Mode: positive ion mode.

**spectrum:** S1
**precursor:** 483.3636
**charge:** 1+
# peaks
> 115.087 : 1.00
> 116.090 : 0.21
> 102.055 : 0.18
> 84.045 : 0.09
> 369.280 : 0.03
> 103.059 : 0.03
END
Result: Ion C26H48N3O5+, likely [M+H]+ of C26H47N3O5; structure open. What was isolated is the M+1 isotope of that ion. tR 318 s.

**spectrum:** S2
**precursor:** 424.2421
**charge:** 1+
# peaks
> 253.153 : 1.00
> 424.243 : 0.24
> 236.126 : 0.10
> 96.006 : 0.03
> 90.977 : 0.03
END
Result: Tentatively CCOC(=O)C(C)NC(=O)C(CC(C)C)NC(=O)C(CC(=O)NO)CC(C)C or a related isomer (C19H35N3O6, [M+Na]+). tR 200 s.
Peak formulas, by exact mass: m/z 236.126 C11H19NNaO3+ (loss of C8H16N2O3); m/z 253.153 C11H22N2NaO3+ (loss of C8H13NO3); m/z 424.243 precursor
Structure candidates for C19H35N3O6 [M+Na]+, most likely first: CCOC(=O)C(C)NC(=O)C(CC(C)C)NC(=O)C(CC(=O)NO)CC(C)C 0.65; none of these 0.35

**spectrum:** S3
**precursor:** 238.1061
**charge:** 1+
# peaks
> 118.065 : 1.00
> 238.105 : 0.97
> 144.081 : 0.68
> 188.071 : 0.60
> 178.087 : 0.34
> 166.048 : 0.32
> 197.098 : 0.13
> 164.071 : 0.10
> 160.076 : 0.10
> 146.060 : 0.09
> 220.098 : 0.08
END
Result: Formula candidates: C12H16NO4+ (80% of fragment height). If right, neutral C12H15NO4, [M+H]+. Assuming C12H16NO4+: assigned ions: 220.098 C12H14NO3+, 188.071 C11H10NO2+, 178.087 C10H12NO2+, 164.071 C9H10NO2+, 160.076 C10H10NO+, 146.060 C9H8NO+, 144.081 C10H10N+, 118.065 C8H8N+. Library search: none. tR 116 s.

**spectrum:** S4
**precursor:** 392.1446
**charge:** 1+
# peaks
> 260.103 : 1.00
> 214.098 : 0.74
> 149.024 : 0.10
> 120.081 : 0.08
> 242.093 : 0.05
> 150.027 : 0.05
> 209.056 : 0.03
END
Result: Precursor loses C5H8O4 to 260.103. Low-mass fragments fit 120.081 C8H10N+. Formula candidates: C18H22N3O7+ (100% of fragment height). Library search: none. tR 124 s.

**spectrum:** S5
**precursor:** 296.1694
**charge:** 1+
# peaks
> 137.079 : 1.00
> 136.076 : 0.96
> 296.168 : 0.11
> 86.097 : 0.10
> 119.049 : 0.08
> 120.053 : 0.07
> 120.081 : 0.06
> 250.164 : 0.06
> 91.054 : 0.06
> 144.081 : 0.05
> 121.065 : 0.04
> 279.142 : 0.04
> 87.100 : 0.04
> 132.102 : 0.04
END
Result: Low-mass fragments fit 120.081 C8H10N+, 91.054 C7H7+, 86.097 C5H12N+. Formula: undetermined. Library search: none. tR 129 s.

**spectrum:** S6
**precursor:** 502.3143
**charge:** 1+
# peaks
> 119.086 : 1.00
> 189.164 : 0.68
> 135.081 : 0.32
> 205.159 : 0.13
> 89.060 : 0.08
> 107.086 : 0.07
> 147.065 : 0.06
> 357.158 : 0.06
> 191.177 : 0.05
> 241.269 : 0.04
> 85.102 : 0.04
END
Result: Low-mass fragments fit 119.086 C9H11+, 107.086 C8H11+, 89.060 C4H9O2+. Formula candidates: C29H44NO6+ (90% of fragment height). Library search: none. tR 326 s.

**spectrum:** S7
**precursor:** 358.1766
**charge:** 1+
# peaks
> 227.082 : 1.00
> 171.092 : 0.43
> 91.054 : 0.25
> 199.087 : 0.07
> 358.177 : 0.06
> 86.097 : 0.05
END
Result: Ion C19H24N3O4+, likely [M+H]+ of C19H23N3O4; structure open. tR 159 s.
Peak formulas, by exact mass: m/z 86.097 C5H12N+; m/z 91.054 C7H7+; m/z 171.092 C11H11N2+ (loss of C8H13NO4); m/z 199.087 C12H11N2O+ (loss of C7H13NO3); m/z 227.082 C13H11N2O2+ (loss of C6H13NO2); m/z 358.177 precursor

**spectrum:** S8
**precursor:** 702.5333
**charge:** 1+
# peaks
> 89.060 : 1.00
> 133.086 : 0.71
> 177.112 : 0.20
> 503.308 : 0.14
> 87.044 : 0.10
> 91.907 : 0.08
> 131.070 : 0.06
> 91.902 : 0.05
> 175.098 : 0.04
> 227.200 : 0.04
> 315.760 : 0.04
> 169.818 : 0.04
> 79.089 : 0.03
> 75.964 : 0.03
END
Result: Best ion formula, uncertain: C35H76NO12+. tR 331 s.
Peak formulas, by exact mass: m/z 87.044 C4H7O2+; m/z 89.060 C4H9O2+; m/z 131.070 C6H11O3+; m/z 133.086 C6H13O3+; m/z 177.112 C8H17O4+; m/z 503.308 C22H47O12+ (loss of C13H29N)
Structure candidates for C35H72O12 [M+NH4]+, most likely first: CCCCCCCCCCCCCOCCOCCOCCOCCOCCOCCOCCOCCOCCOCCOCCO 0.41; none of these 0.59

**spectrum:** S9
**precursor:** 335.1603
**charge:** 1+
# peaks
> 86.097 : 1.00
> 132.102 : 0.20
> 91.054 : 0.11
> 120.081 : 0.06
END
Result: Best ion formula, uncertain: C17H23N2O5+. tR 225 s.
Peak formulas, by exact mass: m/z 86.097 C5H12N+; m/z 91.054 C7H7+; m/z 120.081 C8H10N+; m/z 132.102 C6H14NO2+

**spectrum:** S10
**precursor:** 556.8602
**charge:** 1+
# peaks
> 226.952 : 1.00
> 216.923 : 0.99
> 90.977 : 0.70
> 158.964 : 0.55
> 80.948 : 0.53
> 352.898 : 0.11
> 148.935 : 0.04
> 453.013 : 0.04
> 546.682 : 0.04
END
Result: Reads as inorganic or metal-containing ion. tR 463 s.

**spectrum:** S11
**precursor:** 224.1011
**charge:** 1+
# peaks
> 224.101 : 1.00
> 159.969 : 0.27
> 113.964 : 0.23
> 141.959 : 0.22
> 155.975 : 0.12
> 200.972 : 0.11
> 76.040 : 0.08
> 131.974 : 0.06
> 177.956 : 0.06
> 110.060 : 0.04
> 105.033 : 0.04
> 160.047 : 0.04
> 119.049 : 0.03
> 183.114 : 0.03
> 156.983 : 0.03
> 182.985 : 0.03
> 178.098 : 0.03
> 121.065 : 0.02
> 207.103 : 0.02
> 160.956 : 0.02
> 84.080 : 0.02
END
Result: Reads as inorganic or metal-containing ion. tR 120 s.

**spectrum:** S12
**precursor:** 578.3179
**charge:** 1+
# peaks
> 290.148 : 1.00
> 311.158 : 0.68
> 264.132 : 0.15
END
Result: Best ion formula, uncertain: C28H44N5O8+. This ion alone may not settle the call. tR 69 s.

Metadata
Source: Bacillus subtilis
MS platform: Q Exactive
Preparation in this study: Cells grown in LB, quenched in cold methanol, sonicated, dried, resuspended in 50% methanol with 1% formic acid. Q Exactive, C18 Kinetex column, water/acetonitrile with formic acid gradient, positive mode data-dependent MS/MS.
Data set: Bacillus-Fungus interaction IV
Repository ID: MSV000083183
